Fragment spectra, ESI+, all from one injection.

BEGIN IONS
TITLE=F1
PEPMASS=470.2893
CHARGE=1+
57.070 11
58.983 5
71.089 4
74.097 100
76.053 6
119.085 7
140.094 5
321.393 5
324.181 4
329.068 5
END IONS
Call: Ranked ion formulas (unconfirmed): C28H40NO5+ 0.52. Under C28H40NO5+: fragments: 324.181 C17H26NO5+, 119.085 C9H11+, 74.097 C4H12N+, 57.070 C4H9+. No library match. Eluted at 5.5 min.

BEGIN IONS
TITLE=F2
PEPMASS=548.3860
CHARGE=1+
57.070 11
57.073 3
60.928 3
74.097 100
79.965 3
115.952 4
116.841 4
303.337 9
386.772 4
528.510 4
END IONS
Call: Fragments with one fitting formula: 74.097 C4H12N+, 57.070 C4H9+. Ranked ion formulas (unconfirmed): C32H55NO4P+ 0.25. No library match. Eluted at 7.4 min.

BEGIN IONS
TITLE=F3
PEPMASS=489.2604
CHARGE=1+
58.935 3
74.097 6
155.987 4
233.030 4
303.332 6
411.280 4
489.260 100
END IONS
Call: Composition C29H38NaO5+; not identified further. Another ion of the same compound would help confirm this. Eluted at 6.1 min.

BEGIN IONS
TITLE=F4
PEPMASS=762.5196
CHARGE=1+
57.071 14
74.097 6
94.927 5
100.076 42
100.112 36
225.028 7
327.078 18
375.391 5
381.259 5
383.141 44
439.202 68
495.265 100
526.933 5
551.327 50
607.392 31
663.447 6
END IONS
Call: Fragments with one fitting formula: 100.112 C6H14N+, 100.076 C5H10NO+, 74.097 C4H12N+. No formula scored well. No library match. Eluted at 6.1 min.

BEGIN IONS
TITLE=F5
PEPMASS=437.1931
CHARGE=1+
235.210 6
307.943 6
405.167 13 C23H26NaO5+ (CH4O lost)
437.192 100 C24H30NaO6+ precursor
END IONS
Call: Best ion formula, uncertain: C24H30NaO6+. Estimated probability 0.87. Eluted at 5.3 min.

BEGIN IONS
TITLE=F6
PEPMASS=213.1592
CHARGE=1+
70.066 70 C4H8N+
71.069 26
72.081 57 C4H10N+
83.086 5 C6H11+
86.097 100 C5H12N+
87.100 31
88.076 47 C4H10NO+
88.103 8
98.060 9 C5H8NO+
99.064 12
100.076 8 C5H10NO+
114.092 12 C6H12NO+ (C5H9NO lost)
140.143 21 C9H18N+ (C2H3NO2 lost)
167.081 9
168.138 22 C10H18NO+ (CH3NO lost)
169.072 6
174.986 6
200.036 6
END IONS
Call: Best ion formula, uncertain: C11H21N2O2+. Estimated probability 0.86. Eluted at 1.8 min.

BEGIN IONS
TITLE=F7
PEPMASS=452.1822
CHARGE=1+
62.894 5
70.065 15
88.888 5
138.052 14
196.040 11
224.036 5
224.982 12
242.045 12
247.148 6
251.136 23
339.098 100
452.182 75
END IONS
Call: C19H31N3NaO6S+; most likely C19H31N3O6S as [M+Na]+. No structure assigned. Eluted at 3.1 min.

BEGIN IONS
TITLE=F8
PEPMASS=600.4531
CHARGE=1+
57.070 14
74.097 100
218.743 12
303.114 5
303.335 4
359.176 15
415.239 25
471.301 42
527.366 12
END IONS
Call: Fragments with one fitting formula: 74.097 C4H12N+, 57.070 C4H9+. No formula scored well. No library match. Eluted at 6.5 min.

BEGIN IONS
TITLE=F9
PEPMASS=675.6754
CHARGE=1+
55.055 20 C4H7+
57.070 48 C4H9+
69.070 61 C5H9+
71.086 36 C5H11+
81.070 34 C6H9+
83.086 69 C6H11+
95.086 32 C7H11+
97.102 57 C7H13+
100.076 19 C5H10NO+
109.101 30 C8H13+
111.117 30 C8H15+
114.092 19 C6H12NO+
121.101 24 C9H13+
135.117 29 C10H15+
149.132 22 C11H17+
303.304 36
321.315 47 C22H41O+
338.341 100
END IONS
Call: Composition C44H87N2O2+; not identified further. Likely class: Fatty Acyls. Estimated probability 0.99. Eluted at 6.4 min.

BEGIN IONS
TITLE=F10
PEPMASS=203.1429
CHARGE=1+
51.073 4
57.070 100 C4H9+
123.065 5
147.080 20 C10H11O+ (C4H8 lost)
203.142 37 C14H19O+ precursor
END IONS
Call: C14H19O+; most likely C14H18O as [M+H]+. No structure assigned. Estimated probability 0.89. Eluted at 4.7 min.

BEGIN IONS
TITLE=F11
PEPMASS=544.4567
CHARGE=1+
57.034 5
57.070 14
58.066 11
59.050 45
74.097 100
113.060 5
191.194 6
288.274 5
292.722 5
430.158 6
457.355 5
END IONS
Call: Fragments with one fitting formula: 113.060 C6H9O2+, 74.097 C4H12N+, 58.066 C3H8N+. No formula scored well. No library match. Eluted at 6.5 min.

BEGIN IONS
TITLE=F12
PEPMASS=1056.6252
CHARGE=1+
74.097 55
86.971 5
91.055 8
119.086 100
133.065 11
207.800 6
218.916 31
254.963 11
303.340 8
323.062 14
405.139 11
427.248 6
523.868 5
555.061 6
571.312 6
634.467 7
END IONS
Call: Fragments with one fitting formula: 119.086 C9H11+, 91.055 C7H7+, 74.097 C4H12N+. No formula scored well. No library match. Eluted at 7.9 min.

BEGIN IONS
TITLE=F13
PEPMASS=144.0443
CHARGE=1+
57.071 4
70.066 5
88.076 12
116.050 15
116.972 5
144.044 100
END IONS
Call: Composition C9H6NO+; not identified further. Eluted at 2.3 min.

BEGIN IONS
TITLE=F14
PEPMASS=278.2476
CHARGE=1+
67.055 69 C5H7+
69.070 18 C5H9+
79.055 17 C6H7+
81.070 99 C6H9+
93.070 23 C7H9+
95.086 100 C7H11+
107.086 32 C8H11+
109.101 66 C8H13+
121.101 37 C9H13+
123.117 39 C9H15+
135.117 25 C10H15+
147.116 18 C11H15+
149.132 22 C11H17+
163.147 16 C12H19+
173.132 17
243.210 44 C18H27+ (H2O + NH3 lost)
261.221 51 C18H29O+ (NH3 lost)
278.246 28 C18H32NO+ precursor
END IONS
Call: A weak lead: FA 18:3 amide, C18H31NO, [M+H]+. Estimated probability 0.65. Eluted at 5.7 min.

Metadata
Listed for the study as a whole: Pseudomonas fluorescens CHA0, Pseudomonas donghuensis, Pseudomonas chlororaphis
Instrument: Q Exactive HF
Preparation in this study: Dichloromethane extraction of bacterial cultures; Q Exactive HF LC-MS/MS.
Extract: dichloromethane
Title: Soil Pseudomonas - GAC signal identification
Keywords: pseudomonas, two component system, biocontrol, antifungal
MassIVE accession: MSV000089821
